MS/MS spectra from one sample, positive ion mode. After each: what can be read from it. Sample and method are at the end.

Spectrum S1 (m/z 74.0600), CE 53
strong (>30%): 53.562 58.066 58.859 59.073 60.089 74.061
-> Best ion formula, uncertain: C3H8NO+. The spectrum may be mixed. Observed at 1826 s.

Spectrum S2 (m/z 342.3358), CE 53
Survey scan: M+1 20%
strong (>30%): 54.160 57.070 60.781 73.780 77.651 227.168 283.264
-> Composition C21H44NO2+; not identified further. Much of the strong signal is not assigned to this ion. Observed at 1833 s.

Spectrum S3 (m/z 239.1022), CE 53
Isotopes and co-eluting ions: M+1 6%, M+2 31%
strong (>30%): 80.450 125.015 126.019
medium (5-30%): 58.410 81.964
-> Best ion formula, uncertain: C11H15N2O4+. Much of the strong signal is not assigned to this ion. Observed at 1823 s.

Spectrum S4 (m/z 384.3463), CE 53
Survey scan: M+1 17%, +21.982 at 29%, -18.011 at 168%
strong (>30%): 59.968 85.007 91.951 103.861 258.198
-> Best ion formula, uncertain: C23H46NO3+. Much of the strong signal is not assigned to this ion. Observed at 1823 s.

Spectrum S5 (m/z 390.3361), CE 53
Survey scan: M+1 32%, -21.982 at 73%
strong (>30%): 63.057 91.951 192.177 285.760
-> Best ion formula, uncertain: C25H44NO2+. A better scan would help confirm this. Much of the strong signal is not assigned to this ion. Observed at 1823 s.

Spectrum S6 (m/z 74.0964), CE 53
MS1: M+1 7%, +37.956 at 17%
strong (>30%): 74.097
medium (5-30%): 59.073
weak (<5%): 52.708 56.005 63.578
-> Composition C4H12N+; not identified further. A better scan would help confirm this. Observed at 1826 s.

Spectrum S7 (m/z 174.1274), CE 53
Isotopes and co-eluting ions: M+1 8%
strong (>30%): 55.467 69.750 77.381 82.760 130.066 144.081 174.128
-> Ion C12H16N+, likely [M+H]+ of C12H15N; structure open. Observed at 1833 s.

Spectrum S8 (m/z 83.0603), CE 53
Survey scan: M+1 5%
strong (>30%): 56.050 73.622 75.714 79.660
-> Composition C4H7N2+; not identified further. A better scan would help confirm this. Much of the strong signal is not assigned to this ion. Observed at 1826 s.

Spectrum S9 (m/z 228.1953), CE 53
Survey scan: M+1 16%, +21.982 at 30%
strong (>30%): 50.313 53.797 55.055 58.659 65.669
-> Composition C13H26NO2+; not identified further. A better scan would help confirm this. Much of the strong signal is not assigned to this ion. Observed at 1830 s.

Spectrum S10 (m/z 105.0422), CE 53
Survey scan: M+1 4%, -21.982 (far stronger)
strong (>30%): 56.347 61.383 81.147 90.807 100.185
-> Best ion formula, uncertain: C4H6N2Na+. Another ion of the same compound would help confirm this. Much of the strong signal is not assigned to this ion. Observed at 1822 s.

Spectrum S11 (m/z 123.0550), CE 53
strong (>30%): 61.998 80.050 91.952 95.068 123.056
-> Tentatively Isonicotinamide, NC(=O)c1ccncc1 or a related isomer (C6H6N2O, [M+H]+). The spectrum may be mixed. Observed at 1833 s.

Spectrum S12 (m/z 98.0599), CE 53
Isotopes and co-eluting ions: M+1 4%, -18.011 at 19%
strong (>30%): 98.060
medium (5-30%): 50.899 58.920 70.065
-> Composition C5H8NO+; not identified further. Observed at 1823 s.

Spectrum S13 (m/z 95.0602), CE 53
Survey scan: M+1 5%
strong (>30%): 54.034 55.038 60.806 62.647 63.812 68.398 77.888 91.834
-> Best ion formula, uncertain: C5H7N2+. Much of the strong signal is not assigned to this ion. Observed at 1830 s.

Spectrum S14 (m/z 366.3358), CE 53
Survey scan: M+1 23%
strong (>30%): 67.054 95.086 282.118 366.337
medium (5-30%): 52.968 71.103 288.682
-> Best ion formula, uncertain: C23H44NO2+. Observed at 1833 s.
Assigned peaks: 67.054 C5H7+; 95.086 C7H11+; 366.337 C23H44NO2+ (precursor)

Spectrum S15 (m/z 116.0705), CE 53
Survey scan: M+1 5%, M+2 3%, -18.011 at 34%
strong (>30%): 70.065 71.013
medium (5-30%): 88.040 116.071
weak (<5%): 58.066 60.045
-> Tentatively Proline, O=C(O)C1CCCN1 (C5H9NO2, [M+H]+). Observed at 1826 s.
Candidates for C5H9NO2 [M+H]+, with the chance of each: Proline, O=C(O)C1CCCN1: 0.59; none of these: 0.41
Assigned peaks: 60.045 C2H6NO+ loss of C3H4O; 70.065 C4H8N+ loss of CH2O2; 71.013 C3H3O2+ loss of C2H7N; 88.040 C3H6NO2+ loss of C2H4; 116.071 C5H10NO2+ (precursor)

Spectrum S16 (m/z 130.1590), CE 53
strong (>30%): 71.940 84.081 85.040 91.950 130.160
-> Best ion formula, uncertain: C8H20N+. Much of the strong signal is not assigned to this ion. The spectrum may be mixed. Observed at 1826 s.

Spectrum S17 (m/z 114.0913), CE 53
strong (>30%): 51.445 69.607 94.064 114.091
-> Best ion formula, uncertain: C6H12NO+. A better scan would help confirm this. Observed at 1826 s.

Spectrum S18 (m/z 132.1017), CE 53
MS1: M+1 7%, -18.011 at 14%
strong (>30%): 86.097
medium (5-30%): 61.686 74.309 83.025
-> Ion C6H14NO2+, likely [M+H]+ of C6H13NO2; structure open. Likely class: Carboxylic acids and derivatives. A better scan would help confirm this. Observed at 1833 s.
Candidates for C6H13NO2 [M+H]+, with the chance of each: Isoleucine, CCC(C)C(N)C(=O)O: 0.25; Leucine, CC(C)CC(N)C(=O)O: 0.05; none of these: 0.70
Assigned peaks: 86.097 C5H12N+ loss of CH2O2

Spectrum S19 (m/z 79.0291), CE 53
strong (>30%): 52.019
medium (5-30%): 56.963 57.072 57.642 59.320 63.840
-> Composition C4H3N2+; not identified further. A better scan would help confirm this. Observed at 1826 s.
Candidates for C4H2N2 [M+H]+, with the chance of each: fumaronitrile, N#CC=CC#N: 0.10; none of these: 0.90
Assigned peaks: 52.019 C3H2N+ loss of HCN

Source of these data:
Species: Rattus norvegicus
Mass spectrometer: Thermo Q Exactive Orbitrap
Material: serum
Health: control (group housed)
Dose: 15 mg/kg/day
Time: 3 weeks treatment
Treatment: fluoxetine
Sample: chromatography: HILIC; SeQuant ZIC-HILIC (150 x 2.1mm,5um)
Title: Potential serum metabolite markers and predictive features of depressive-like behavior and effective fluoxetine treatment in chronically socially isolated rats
